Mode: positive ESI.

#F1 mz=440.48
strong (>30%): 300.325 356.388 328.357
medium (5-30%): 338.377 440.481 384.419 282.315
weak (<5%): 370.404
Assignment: Formula: undetermined. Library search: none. Observed at 4235 s.

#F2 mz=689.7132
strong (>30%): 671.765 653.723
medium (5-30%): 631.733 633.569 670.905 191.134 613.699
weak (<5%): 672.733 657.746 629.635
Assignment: Reads as inorganic or metal-containing ion. Observed at 4205 s.

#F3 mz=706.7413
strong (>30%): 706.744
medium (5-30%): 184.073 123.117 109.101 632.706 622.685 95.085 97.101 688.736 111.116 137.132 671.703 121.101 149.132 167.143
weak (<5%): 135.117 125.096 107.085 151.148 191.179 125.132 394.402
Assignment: Fragments with one fitting formula: 151.148 C11H19+, 149.132 C11H17+, 137.132 C10H17+, 135.117 C10H15+, 125.132 C9H17+, 123.117 C9H15+, 121.101 C9H13+, 111.116 C8H15+, 109.101 C8H13+, 107.085 C8H11+, 97.101 C7H13+, 95.085 C7H11+. Formula: undetermined. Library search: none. Observed at 4212 s.

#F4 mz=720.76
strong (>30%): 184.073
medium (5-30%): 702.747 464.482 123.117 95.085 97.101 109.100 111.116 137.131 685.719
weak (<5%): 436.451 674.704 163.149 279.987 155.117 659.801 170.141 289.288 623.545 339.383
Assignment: Fragments with one fitting formula: 137.131 C10H17+, 123.117 C9H15+, 111.116 C8H15+, 109.100 C8H13+, 97.101 C7H13+, 95.085 C7H11+. Formula: undetermined. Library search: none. Observed at 4231 s.

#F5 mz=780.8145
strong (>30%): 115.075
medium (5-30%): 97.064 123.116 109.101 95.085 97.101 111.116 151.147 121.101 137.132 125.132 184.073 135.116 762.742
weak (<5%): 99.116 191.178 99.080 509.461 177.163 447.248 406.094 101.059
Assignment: Fragments with one fitting formula: 151.147 C11H19+, 137.132 C10H17+, 135.116 C10H15+, 125.132 C9H17+, 123.116 C9H15+, 121.101 C9H13+, 111.116 C8H15+, 109.101 C8H13+, 97.101 C7H13+, 95.085 C7H11+. Formula: undetermined. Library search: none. Observed at 4270 s.

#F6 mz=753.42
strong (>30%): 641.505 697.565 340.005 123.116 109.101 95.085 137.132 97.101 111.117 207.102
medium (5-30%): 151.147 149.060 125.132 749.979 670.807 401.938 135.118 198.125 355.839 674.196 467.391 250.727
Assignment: Fragments with one fitting formula: 137.132 C10H17+, 125.132 C9H17+, 123.116 C9H15+, 111.117 C8H15+, 109.101 C8H13+, 97.101 C7H13+, 95.085 C7H11+. Formula: undetermined. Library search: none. Observed at 4217 s.

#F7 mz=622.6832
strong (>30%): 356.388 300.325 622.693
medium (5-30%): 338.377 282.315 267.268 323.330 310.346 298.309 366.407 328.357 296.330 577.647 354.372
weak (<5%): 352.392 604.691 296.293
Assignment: Formula: undetermined. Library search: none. Observed at 4271 s.

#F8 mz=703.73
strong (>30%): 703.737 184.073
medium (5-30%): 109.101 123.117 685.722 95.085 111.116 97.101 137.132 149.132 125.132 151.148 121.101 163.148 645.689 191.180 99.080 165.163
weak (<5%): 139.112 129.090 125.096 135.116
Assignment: Fragments with one fitting formula: 165.163 C12H21+, 163.148 C12H19+, 151.148 C11H19+, 149.132 C11H17+, 139.112 C9H15O+, 137.132 C10H17+, 135.116 C10H15+, 125.132 C9H17+, 123.117 C9H15+, 121.101 C9H13+, 111.116 C8H15+, 109.101 C8H13+, 97.101 C7H13+, 95.085 C7H11+. Formula: undetermined. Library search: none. Observed at 4237 s.

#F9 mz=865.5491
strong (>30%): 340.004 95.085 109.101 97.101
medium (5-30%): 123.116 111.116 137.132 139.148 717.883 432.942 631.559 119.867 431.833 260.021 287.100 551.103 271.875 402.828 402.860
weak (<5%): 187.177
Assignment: Fragments with one fitting formula: 139.148 C10H19+, 137.132 C10H17+, 123.116 C9H15+, 111.116 C8H15+, 109.101 C8H13+, 97.101 C7H13+, 95.085 C7H11+. Formula: undetermined. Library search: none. Observed at 4230 s.

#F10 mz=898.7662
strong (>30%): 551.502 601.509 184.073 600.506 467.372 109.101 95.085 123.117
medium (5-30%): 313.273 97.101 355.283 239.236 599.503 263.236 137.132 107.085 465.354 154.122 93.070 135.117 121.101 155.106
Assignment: Fragments with one fitting formula: 137.132 C10H17+, 135.117 C10H15+, 123.117 C9H15+, 121.101 C9H13+, 109.101 C8H13+, 107.085 C8H11+, 97.101 C7H13+, 95.085 C7H11+, 93.070 C7H9+. Formula: undetermined. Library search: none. Observed at 4202 s.

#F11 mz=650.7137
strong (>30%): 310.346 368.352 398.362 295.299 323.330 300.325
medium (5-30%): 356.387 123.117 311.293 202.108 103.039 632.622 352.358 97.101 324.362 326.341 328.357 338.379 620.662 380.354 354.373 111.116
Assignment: Fragments with one fitting formula: 123.117 C9H15+, 111.116 C8H15+, 103.039 C4H7O3+, 97.101 C7H13+. Formula: undetermined. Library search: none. Observed at 4252 s.

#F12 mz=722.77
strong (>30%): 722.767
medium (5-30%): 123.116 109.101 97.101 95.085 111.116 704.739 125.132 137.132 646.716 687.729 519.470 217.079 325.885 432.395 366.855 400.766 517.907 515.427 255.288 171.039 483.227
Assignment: Fragments with one fitting formula: 171.039 C6H7N2O4+, 137.132 C10H17+, 125.132 C9H17+, 123.116 C9H15+, 111.116 C8H15+, 109.101 C8H13+, 97.101 C7H13+, 95.085 C7H11+. Formula: undetermined. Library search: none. Observed at 4226 s.

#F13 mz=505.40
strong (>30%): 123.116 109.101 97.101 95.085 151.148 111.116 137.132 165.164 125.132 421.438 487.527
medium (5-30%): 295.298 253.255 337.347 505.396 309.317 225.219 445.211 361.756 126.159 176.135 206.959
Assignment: Fragments with one fitting formula: 165.164 C12H21+, 151.148 C11H19+, 137.132 C10H17+, 125.132 C9H17+, 123.116 C9H15+, 111.116 C8H15+, 109.101 C8H13+, 97.101 C7H13+, 95.085 C7H11+. Formula: undetermined. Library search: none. Observed at 4260 s.

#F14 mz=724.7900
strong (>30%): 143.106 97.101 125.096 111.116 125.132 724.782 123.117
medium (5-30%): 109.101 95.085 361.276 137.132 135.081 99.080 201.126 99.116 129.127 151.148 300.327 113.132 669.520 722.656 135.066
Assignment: Fragments with one fitting formula: 151.148 C11H19+, 143.106 C8H15O2+, 137.132 C10H17+, 135.081 C9H11O+, 125.132 C9H17+, 123.117 C9H15+, 113.132 C8H17+, 111.116 C8H15+, 109.101 C8H13+, 99.116 C7H15+, 97.101 C7H13+, 95.085 C7H11+. Formula: undetermined. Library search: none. Observed at 4233 s.

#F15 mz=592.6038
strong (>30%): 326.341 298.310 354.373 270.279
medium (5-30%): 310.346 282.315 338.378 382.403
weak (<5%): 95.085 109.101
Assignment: Formula: undetermined. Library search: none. Observed at 4236 s.

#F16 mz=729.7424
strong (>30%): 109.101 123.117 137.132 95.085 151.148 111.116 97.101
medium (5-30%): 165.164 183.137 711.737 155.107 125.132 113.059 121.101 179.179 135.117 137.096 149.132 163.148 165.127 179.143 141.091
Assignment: Fragments with one fitting formula: 165.164 C12H21+, 163.148 C12H19+, 155.107 C9H15O2+, 151.148 C11H19+, 149.132 C11H17+, 137.132 C10H17+, 137.096 C9H13O+, 135.117 C10H15+, 125.132 C9H17+, 123.117 C9H15+, 121.101 C9H13+, 111.116 C8H15+, 109.101 C8H13+, 97.101 C7H13+, 95.085 C7H11+. Formula: undetermined. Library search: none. Observed at 4242 s.

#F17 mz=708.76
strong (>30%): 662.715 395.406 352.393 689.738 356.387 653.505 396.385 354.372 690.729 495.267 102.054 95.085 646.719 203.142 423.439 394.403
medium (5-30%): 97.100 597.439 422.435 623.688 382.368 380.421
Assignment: Fragments with one fitting formula: 102.054 C4H8NO2+, 97.100 C7H13+, 95.085 C7H11+. Formula: undetermined. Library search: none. Observed at 4207 s.

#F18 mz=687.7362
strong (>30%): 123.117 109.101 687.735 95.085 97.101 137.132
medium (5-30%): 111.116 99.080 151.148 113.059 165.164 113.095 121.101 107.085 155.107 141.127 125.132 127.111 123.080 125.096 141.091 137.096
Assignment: Fragments with one fitting formula: 165.164 C12H21+, 155.107 C9H15O2+, 151.148 C11H19+, 137.132 C10H17+, 125.132 C9H17+, 125.096 C8H13O+, 123.117 C9H15+, 123.080 C8H11O+, 121.101 C9H13+, 111.116 C8H15+, 109.101 C8H13+, 107.085 C8H11+, 97.101 C7H13+, 95.085 C7H11+. Formula: undetermined. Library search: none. Observed at 4244 s.

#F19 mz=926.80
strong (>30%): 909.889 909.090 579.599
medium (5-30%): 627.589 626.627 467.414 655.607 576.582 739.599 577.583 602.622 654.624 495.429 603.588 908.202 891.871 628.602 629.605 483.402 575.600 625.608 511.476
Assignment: Ion formula probably C59H106NO6+. What was isolated is the M+2 isotope of that ion. Observed at 4266 s.

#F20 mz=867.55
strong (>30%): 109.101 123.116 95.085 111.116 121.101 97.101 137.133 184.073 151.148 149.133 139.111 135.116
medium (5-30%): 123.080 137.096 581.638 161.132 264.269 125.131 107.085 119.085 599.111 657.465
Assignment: Fragments with one fitting formula: 161.132 C12H17+, 151.148 C11H19+, 149.133 C11H17+, 137.133 C10H17+, 137.096 C9H13O+, 135.116 C10H15+, 125.131 C9H17+, 123.116 C9H15+, 121.101 C9H13+, 119.085 C9H11+, 111.116 C8H15+, 109.101 C8H13+, 107.085 C8H11+, 97.101 C7H13+, 95.085 C7H11+. Formula: undetermined. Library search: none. Observed at 4238 s.

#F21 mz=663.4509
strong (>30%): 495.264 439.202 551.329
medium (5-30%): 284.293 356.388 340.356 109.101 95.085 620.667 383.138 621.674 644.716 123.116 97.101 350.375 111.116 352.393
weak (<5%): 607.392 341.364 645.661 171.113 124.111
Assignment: Fragments with one fitting formula: 123.116 C9H15+, 111.116 C8H15+, 109.101 C8H13+, 97.101 C7H13+, 95.085 C7H11+. Formula: undetermined. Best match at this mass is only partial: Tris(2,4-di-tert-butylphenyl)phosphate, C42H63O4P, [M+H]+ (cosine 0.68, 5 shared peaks). Observed at 4202 s.

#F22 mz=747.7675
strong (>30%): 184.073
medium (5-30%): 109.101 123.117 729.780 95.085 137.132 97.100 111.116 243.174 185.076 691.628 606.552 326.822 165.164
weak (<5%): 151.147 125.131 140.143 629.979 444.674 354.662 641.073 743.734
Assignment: Fragments with one fitting formula: 165.164 C12H21+, 137.132 C10H17+, 123.117 C9H15+, 111.116 C8H15+, 109.101 C8H13+, 97.100 C7H13+, 95.085 C7H11+. Formula: undetermined. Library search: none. Observed at 4245 s.

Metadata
Sample origin: Homo sapiens
Mass spectrometer: LTQ Orbitrap Velos
This injection: treatment: icMERS-CoV infection; time: 48 h; material: primary human microvascular endothelial cells; extract: MPLEx chloroform phase (lipids); method: lipidomics, positive mode, HSS T3 column, LTQ Orbitrap Velos
Title: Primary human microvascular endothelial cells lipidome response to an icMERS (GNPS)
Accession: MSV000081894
